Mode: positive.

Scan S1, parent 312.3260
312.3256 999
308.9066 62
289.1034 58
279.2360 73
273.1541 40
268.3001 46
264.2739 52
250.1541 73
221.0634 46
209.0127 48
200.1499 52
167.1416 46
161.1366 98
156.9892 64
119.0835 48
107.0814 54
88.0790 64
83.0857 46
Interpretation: Ion formula probably C20H42NO+. A better scan would help confirm this. RT = 664 s

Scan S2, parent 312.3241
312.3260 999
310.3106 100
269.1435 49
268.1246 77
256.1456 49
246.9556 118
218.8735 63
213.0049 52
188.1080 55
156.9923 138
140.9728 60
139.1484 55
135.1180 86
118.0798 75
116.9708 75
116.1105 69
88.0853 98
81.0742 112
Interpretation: Ion formula probably C20H42NO+. A better scan would help confirm this. RT = 668 s

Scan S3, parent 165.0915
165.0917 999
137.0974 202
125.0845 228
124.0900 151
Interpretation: Ion formula probably C10H13O2+. A better scan would help confirm this. RT = 669 s

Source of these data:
Species: Mus musculus
Mass spectrometer: maXis
Study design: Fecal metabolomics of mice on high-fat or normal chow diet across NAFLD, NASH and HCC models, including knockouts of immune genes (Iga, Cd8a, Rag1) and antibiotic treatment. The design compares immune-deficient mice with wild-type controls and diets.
Strain: C57Bl/6
Genotype: Cd8a knockout
Extract: ethanol-water (9:1)
Health: Colon, NASH, obese, CD8KO
Treatment: high-fat diet
Antibiotics: none
Time: 11 months
Material: feces
Method: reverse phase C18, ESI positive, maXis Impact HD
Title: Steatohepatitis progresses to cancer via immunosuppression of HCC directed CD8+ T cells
